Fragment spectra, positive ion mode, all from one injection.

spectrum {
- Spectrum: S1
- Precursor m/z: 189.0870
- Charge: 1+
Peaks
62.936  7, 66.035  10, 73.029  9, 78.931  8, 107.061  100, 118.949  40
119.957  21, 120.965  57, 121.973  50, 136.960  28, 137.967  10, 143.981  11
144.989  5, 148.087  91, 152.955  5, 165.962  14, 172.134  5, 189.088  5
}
Composition C7H13N2O4+; not identified further. This scan alone may not settle the call. Much of the strong signal is not assigned to this ion. Retention time: 837 s.

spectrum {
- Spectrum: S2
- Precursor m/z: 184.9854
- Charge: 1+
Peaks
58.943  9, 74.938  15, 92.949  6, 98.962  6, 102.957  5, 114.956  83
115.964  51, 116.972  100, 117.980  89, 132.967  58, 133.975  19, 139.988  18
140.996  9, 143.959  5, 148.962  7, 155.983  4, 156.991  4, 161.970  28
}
Likely inorganic or metal-containing ion. Estimated probability 0.80. Retention time: 837 s.

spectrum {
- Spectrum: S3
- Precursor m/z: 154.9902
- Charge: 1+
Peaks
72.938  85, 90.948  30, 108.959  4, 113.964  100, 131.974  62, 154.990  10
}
Likely inorganic or metal-containing ion. Estimated probability 0.80. Retention time: 838 s.

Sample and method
Source given for the study: environmental samples
Instrument: Q Exactive
Run details: material: seawater dissolved organic matter (PPL extract); method: LC-MS/MS positive mode, Q Exactive; setting: CTD cast seawater
Study: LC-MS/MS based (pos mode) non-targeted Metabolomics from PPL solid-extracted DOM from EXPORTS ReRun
Keywords: dom, EXPORTS, Marine Metabolomics
Accession: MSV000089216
